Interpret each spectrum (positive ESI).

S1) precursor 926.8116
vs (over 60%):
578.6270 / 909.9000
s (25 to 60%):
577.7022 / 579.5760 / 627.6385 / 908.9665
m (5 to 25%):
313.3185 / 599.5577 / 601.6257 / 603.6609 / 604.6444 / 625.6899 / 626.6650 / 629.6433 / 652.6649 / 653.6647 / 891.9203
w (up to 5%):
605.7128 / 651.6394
Ion formula probably C59H106NO6+. The selected precursor is its M+2 isotope peak. RT = 1667 s

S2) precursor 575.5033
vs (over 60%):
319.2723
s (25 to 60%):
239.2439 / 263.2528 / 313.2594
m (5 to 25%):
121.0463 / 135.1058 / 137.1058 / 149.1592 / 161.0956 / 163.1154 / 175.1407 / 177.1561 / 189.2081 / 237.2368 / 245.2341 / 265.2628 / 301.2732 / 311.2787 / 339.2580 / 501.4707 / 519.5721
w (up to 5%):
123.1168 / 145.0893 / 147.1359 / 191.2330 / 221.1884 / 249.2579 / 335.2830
Composition C37H67O4+; not identified further. This scan alone may not settle the call. RT = 1669 s

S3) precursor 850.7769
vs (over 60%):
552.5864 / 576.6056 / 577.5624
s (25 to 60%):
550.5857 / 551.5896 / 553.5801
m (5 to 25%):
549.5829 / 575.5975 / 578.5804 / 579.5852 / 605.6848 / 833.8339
Composition C53H102NO6+; not identified further. The selected precursor is its M+2 isotope peak. RT = 1669 s

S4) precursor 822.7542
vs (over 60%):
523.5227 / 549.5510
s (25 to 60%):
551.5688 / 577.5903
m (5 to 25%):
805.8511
Composition C51H100NO6+; not identified further. This scan alone may not settle the call. RT = 1669 s

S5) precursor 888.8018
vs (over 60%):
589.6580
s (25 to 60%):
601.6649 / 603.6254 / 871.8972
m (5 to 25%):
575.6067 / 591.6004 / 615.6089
Composition C56H106NO6+; not identified further. This scan alone may not settle the call. RT = 1675 s

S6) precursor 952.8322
vs (over 60%):
935.9520
s (25 to 60%):
577.6196 / 653.6233 [C45H81O2+] / 679.6592 [C44H87O4+]
m (5 to 25%):
603.6321 / 655.6481 / 917.9297 / 935.3312
w (up to 5%):
575.6241 / 606.6466
Ion formula probably C61H110NO6+. Confidence 0.73. RT = 1679 s

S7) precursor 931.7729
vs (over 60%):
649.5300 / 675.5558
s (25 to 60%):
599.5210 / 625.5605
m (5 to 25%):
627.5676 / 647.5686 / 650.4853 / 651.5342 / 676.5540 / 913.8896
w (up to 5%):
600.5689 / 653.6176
Composition C59H104NaO6+; not identified further. This scan alone may not settle the call. RT = 1679 s

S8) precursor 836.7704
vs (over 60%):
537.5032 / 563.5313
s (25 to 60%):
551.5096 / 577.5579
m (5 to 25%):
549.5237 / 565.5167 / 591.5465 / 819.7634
Ion formula probably C52H102NO6+. This scan alone may not settle the call. RT = 1681 s

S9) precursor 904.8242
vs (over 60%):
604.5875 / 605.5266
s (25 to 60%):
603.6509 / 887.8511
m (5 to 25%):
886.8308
Ion formula probably C57H108NO6+. The selected precursor is its M+2 isotope peak. RT = 1690 s

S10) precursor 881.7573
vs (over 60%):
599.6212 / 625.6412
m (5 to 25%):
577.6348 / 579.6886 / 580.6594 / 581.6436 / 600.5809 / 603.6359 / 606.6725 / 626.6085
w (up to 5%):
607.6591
Ion formula probably C55H102NaO6+. Another ion of the same compound would help confirm this. RT = 1690 s

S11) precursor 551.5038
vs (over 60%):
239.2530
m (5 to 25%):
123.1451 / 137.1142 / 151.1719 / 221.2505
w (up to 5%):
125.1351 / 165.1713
Composition C35H67O4+; not identified further. This scan alone may not settle the call. RT = 1691 s

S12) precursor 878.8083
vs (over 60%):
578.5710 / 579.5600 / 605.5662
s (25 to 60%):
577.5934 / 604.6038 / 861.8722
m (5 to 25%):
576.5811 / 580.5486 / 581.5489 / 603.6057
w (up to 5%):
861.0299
Composition C55H106NO6+; not identified further. The selected precursor is its M+2 isotope peak. RT = 1697 s

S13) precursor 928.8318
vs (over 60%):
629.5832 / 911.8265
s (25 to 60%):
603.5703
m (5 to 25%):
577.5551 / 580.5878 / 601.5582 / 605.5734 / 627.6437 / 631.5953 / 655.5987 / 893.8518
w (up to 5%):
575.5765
Composition C59H110NO6+; not identified further. This scan alone may not settle the call. RT = 1698 s

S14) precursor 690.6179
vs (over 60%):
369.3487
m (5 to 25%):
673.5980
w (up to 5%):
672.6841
Ion formula probably C47H80NO2+. This scan alone may not settle the call. RT = 1698 s

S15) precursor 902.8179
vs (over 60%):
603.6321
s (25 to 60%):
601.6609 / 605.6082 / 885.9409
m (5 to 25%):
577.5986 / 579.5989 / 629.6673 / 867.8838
Ion formula probably C57H108NO6+. RT = 1703 s

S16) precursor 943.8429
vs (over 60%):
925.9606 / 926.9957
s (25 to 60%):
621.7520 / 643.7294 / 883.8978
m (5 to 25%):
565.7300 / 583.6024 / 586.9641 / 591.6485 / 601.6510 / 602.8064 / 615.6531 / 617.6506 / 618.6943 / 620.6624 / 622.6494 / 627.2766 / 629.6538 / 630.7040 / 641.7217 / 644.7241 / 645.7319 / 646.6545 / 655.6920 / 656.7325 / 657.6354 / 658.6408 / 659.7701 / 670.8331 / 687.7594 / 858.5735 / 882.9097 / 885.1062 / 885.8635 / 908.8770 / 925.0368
Ion formula probably C59H111N2O6+. Another ion of the same compound would help confirm this. RT = 1704 s

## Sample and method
Organism or sample type: Homo sapiens
Mass spectrometer: LTQ Velos ETD
Method: LC-MS/MS lipidomics positive mode
Material: blood plasma
Clinical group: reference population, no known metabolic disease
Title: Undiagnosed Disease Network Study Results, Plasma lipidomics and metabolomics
